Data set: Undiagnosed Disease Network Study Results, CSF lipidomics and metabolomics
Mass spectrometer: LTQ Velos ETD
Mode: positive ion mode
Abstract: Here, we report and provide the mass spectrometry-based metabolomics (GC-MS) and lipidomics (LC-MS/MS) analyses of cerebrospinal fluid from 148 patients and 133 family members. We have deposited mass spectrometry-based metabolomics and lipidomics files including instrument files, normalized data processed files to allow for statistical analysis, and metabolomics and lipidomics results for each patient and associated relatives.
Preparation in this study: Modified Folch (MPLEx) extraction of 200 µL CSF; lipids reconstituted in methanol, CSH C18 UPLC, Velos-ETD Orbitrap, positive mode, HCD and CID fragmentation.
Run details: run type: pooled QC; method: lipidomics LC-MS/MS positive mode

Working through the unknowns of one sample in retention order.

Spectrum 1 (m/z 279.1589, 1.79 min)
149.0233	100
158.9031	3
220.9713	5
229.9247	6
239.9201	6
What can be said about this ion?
C16H23O4+; most likely C16H22O4 as [M+H]+. No structure assigned. A better scan would help confirm this.
Peak formulas, by exact mass: 149.0233: C8H5O3+
Structure candidates for C16H22O4 [M+H]+, most likely first: Diisobutyl phthalate, CC(C)COC(=O)c1ccccc1C(=O)OCC(C)C (23%) | Dibutyl phthalate, CCCCOC(=O)c1ccccc1C(=O)OCCCC (5%) | Octyl hydrogen phthalate, CCCCCCCCOC(=O)c1ccccc1C(=O)O (5%) | something else (67%)

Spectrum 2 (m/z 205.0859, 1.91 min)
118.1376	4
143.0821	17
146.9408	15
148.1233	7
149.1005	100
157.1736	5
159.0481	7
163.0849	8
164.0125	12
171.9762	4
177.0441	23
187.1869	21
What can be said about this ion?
Tentative composition C12H13O3+. A better scan would help confirm this. Much of the strong signal is not assigned to this ion.

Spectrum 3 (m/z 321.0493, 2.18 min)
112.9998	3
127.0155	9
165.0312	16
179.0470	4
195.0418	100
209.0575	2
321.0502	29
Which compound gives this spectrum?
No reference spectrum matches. Tentative formulas, best first: C8H19O9P2+ (100% of fragment height); C14H15ClNaO5+ (100% of fragment height). The first would be C8H18O9P2 as [M+H]+. Under C8H19O9P2+: assigned ions: 195.0418 C6H12O5P+, 165.0312 C5H10O4P+, 127.0155 C2H8O4P+.

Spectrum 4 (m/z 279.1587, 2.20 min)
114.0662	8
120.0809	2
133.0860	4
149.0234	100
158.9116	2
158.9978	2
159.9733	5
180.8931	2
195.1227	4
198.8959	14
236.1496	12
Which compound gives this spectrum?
C16H23O4+; most likely C16H22O4 as [M+H]+. No structure assigned. Class: Benzene and substituted derivatives.
Peak formulas, by exact mass: 149.0234: C8H5O3+
Structure candidates for C16H22O4 [M+H]+, most likely first: Dibutyl phthalate, CCCCOC(=O)c1ccccc1C(=O)OCCCC (17%) | Diisobutyl phthalate, CC(C)COC(=O)c1ccccc1C(=O)OCC(C)C (7%) | Octyl hydrogen phthalate, CCCCCCCCOC(=O)c1ccccc1C(=O)O (5%) | something else (71%)

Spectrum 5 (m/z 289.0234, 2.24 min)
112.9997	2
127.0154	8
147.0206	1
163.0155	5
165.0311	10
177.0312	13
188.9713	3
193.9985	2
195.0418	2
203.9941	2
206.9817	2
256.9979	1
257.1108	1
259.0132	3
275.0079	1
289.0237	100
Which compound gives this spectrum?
Likely COP1(=O)OCC2(CO1)COP(=O)(OC)OC2 (C7H14O8P2, [M+H]+).
Peak formulas, by exact mass: 289.0237: C7H15O8P2+ (precursor) | 275.0079: C6H13O8P2+ (loss of CH2) | 259.0132: C6H13O7P2+ (loss of CH2O) | 256.9979: C6H11O7P2+ (loss of CH4O) | 206.9817: C2H9O7P2+ (loss of C5H6O) | 195.0418: C6H12O5P+ (loss of CH3O3P) | 188.9713: C2H7O6P2+ | 177.0312: C6H10O4P+ | 165.0311: C5H10O4P+ | 163.0155: C5H8O4P+ | 147.0206: C5H8O3P+ | 127.0154: C2H8O4P+ | 112.9997: CH6O4P+
Structure candidates for C7H14O8P2 [M+H]+, most likely first: COP1(=O)OCC2(CO1)COP(=O)(OC)OC2 (78%) | something else (22%)

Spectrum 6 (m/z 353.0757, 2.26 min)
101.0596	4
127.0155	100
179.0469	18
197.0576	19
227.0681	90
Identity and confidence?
C9H23O10P2+; most likely C9H22O10P2 as [M+H]+. No structure assigned.
Peak formulas, by exact mass: 227.0681: C7H16O6P+ | 197.0576: C6H14O5P+ | 179.0469: C6H12O4P+ | 127.0155: C2H8O4P+
Structure candidates for C9H22O10P2 [M+H]+, most likely first: COP(=O)(OC)OCC(CO)(CO)COP(=O)(OC)OC (in silico) (18%) | something else (82%)

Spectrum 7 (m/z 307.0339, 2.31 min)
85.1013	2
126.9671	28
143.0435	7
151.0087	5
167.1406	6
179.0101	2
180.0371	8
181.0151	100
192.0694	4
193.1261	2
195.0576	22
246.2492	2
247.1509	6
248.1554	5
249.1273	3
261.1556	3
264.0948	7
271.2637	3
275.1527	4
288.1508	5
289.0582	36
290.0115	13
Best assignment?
Tentative composition C7H17O9P2+. Another ion of the same compound would help confirm this. Much of the strong signal is not assigned to this ion.

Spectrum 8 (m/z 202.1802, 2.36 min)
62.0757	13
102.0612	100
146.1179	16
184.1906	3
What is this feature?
Tentative composition C11H24NO2+. A better scan would help confirm this. Much of the strong signal is not assigned to this ion.

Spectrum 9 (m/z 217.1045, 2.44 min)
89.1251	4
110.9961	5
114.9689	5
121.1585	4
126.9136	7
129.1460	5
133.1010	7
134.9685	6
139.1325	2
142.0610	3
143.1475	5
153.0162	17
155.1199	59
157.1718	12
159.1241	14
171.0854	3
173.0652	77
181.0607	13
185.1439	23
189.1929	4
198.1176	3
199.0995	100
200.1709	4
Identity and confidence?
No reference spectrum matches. No confident formula. By mass alone: 133.1010 C10H13+.

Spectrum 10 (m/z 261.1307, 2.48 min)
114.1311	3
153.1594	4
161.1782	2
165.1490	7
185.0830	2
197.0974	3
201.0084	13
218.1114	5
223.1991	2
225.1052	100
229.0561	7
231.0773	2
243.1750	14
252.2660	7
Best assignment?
Tentative composition C10H22NaO6+. Another ion of the same compound would help confirm this. Much of the strong signal is not assigned to this ion.

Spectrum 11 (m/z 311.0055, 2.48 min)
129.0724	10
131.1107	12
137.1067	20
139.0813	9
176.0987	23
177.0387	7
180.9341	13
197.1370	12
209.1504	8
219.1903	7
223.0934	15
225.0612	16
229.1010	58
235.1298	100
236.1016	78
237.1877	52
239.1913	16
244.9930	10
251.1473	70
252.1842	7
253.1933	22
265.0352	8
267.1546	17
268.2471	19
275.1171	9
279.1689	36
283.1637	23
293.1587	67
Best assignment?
Tentative composition C7H14NaO8P2+. Another ion of the same compound would help confirm this. Much of the strong signal is not assigned to this ion.

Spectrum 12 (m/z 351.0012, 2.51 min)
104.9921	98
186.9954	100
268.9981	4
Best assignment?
Reads as salt cluster ion (C8H12O8Na5+).

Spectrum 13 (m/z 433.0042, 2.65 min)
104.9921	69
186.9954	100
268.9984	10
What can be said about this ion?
Reads as salt cluster ion (C10H15O10Na6+).

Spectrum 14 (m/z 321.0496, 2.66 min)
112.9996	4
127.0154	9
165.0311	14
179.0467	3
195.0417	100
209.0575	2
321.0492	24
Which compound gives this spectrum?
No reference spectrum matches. Tentative formulas, best first: C8H19O9P2+ (95% of fragment height); C14H15ClNaO5+ (95% of fragment height). The first would be C8H18O9P2 as [M+H]+. Under C8H19O9P2+: peaks explained: 195.0417 C6H12O5P+, 165.0311 C5H10O4P+, 127.0154 C2H8O4P+.

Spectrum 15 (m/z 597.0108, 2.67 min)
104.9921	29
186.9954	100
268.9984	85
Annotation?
Reads as salt cluster ion (C14H21O14Na8+).

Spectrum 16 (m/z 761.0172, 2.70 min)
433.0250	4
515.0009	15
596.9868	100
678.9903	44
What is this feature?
Reads as salt cluster ion (C18H27O18Na10+). A better scan would help confirm this.

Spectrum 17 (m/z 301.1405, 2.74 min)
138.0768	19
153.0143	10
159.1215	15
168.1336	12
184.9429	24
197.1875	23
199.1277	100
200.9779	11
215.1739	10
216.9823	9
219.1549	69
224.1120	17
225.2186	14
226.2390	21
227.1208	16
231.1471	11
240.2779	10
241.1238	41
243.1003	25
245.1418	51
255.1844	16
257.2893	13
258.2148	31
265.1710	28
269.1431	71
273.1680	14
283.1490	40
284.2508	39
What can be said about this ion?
The ion is C16H22NaO4+. A better scan would help confirm this.

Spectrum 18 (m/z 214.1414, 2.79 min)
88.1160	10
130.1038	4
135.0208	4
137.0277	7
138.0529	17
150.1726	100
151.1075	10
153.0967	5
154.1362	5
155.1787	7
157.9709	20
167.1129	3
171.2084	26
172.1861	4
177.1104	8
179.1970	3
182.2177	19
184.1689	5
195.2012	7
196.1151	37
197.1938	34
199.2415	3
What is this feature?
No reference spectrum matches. No confident formula. By mass alone: 151.1075 C5H15N2O3+.

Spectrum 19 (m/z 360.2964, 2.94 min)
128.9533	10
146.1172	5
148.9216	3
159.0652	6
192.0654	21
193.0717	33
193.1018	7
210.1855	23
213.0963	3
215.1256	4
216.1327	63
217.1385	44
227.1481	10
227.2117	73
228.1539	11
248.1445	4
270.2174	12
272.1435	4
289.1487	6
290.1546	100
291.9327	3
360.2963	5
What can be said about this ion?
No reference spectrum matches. No confident formula. By mass alone: 159.0652 C7H11O4+, 146.1172 C7H16NO2+.
